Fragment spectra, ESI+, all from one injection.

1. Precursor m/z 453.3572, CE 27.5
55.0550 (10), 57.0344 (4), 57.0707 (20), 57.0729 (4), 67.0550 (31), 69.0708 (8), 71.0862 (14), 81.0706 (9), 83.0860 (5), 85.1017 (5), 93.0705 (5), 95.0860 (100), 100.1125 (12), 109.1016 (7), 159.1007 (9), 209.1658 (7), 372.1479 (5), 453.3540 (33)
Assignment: Ion formula probably C27H49O5+. Confidence 0.53.
Peak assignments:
453.3540 C27H49O5+ (precursor)
109.1016 C8H13+
95.0860 C7H11+
93.0705 C7H9+
85.1017 C6H13+
83.0860 C6H11+
81.0706 C6H9+
71.0862 C5H11+
69.0708 C5H9+
67.0550 C5H7+
57.0707 C4H9+
55.0550 C4H7+

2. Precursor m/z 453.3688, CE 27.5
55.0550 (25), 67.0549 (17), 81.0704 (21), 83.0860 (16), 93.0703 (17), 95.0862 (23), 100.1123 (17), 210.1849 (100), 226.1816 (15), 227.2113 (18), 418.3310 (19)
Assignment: Ion formula probably C26H49N2O4+. Confidence 0.87.
Peak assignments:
227.2113 C13H27N2O+
226.1816 C13H24NO2+
210.1849 C13H24NO+
100.1123 C6H14N+
95.0862 C7H11+
93.0703 C7H9+
83.0860 C6H11+
81.0704 C6H9+
67.0549 C5H7+
55.0550 C4H7+

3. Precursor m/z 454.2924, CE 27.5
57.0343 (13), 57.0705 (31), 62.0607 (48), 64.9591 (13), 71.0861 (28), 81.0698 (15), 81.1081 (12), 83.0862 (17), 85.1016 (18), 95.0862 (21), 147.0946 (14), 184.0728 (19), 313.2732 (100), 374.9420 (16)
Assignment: Ion formula C21H45NO7P+; adduct and structure open. Confidence 1.00.
Peak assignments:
184.0728 C5H15NO4P+
95.0862 C7H11+
85.1016 C6H13+
83.0862 C6H11+
81.0698 C6H9+
71.0861 C5H11+
62.0607 C2H8NO+
57.0705 C4H9+
57.0343 C3H5O+

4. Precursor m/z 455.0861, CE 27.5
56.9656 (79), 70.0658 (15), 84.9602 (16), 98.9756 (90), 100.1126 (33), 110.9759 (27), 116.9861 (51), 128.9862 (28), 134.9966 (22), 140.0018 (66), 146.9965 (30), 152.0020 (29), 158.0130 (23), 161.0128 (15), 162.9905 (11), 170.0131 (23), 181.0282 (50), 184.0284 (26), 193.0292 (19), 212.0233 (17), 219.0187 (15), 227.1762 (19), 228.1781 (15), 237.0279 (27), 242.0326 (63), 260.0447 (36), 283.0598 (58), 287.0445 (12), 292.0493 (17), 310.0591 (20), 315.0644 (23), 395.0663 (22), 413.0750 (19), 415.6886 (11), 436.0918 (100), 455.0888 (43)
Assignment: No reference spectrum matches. Formula: undetermined. Losses from the precursor: C2H4O2 to 395.0663. Small ions: 100.1126 C6H14N+, 70.0658 C4H8N+.

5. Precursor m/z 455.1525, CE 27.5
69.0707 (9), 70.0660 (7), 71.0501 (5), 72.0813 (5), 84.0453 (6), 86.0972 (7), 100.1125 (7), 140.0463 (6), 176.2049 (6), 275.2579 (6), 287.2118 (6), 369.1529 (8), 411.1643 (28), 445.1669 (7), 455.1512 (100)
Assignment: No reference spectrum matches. Formula: undetermined. Losses from the precursor: CO2 to 411.1643, C3H2O3 to 369.1529. Small ions: 140.0463 C5H6N3O2+, 100.1125 C6H14N+, 72.0813 C4H10N+.

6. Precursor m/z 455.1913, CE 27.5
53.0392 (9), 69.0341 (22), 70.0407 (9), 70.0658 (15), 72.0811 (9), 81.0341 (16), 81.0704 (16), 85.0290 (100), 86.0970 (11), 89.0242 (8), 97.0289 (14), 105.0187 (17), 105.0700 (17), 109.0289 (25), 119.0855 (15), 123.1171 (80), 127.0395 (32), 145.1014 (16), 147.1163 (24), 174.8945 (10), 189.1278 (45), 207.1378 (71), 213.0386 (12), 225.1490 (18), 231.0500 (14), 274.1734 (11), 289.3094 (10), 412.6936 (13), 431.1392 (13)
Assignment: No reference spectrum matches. Formula: undetermined. Small ions: 145.1014 C11H13+, 127.0395 C6H7O3+, 123.1171 C9H15+, 119.0855 C9H11+, 109.0289 C6H5O2+, 105.0700 C8H9+, 105.0187 C3H5O4+, 97.0289 C5H5O2+, 86.0970 C5H12N+, 85.0290 C4H5O2+, 81.0704 C6H9+, 81.0341 C5H5O+, 72.0811 C4H10N+, 69.0341 C4H5O+, 53.0392 C4H5+.

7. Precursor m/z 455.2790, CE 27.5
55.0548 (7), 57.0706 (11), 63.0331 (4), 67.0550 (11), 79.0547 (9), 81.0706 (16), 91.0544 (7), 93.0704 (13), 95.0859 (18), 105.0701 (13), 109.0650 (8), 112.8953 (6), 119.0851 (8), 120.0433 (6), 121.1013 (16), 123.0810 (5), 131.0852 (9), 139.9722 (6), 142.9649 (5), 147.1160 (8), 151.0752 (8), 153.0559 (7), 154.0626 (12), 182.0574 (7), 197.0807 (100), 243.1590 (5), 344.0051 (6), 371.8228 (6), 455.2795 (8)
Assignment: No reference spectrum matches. Candidate ion formulas, none certain: C28H39O5+ (65% of fragment height). If C28H39O5+: main product ions: 243.1590 C13H23O4+, 197.0807 C10H13O4+, 153.0559 C8H9O3+, 151.0752 C9H11O2+, 131.0852 C10H11+, 123.0810 C8H11O+, 121.1013 C9H13+, 119.0851 C9H11+, 109.0650 C7H9O+, 105.0701 C8H9+, 95.0859 C7H11+, 93.0704 C7H9+, 91.0544 C7H7+, 81.0706 C6H9+, 79.0547 C6H7+, 67.0550 C5H7+, 57.0706 C4H9+, 55.0548 C4H7+.

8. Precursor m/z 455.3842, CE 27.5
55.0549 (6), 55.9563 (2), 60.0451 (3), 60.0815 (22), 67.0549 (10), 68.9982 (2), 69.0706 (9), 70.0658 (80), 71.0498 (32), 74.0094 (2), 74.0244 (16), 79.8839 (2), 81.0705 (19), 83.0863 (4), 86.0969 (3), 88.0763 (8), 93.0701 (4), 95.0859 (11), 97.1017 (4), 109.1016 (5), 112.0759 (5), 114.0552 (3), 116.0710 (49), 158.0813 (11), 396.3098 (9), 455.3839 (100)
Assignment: Ion formula probably C26H51N2O4+. Class: Carboxylic acids and derivatives. Confidence 0.74.
Peak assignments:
455.3839 C26H51N2O4+ (precursor)
158.0813 C7H12NO3+
116.0710 C5H10NO2+
114.0552 C5H8NO2+
112.0759 C6H10NO+
109.1016 C8H13+
97.1017 C7H13+
95.0859 C7H11+
93.0701 C7H9+
88.0763 C4H10NO+
86.0969 C5H12N+
83.0863 C6H11+
81.0705 C6H9+
74.0244 C2H4NO2+
71.0498 C4H7O+
70.0658 C4H8N+
69.0706 C5H9+
67.0549 C5H7+
60.0815 C3H10N+
60.0451 C2H6NO+
55.0549 C4H7+

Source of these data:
Organism listed for the study: Physcomitrium patens
MS platform: Q Exactive
Title: Reference metabolome of Physcomitrium patens, several tissues, redundant spectra removed
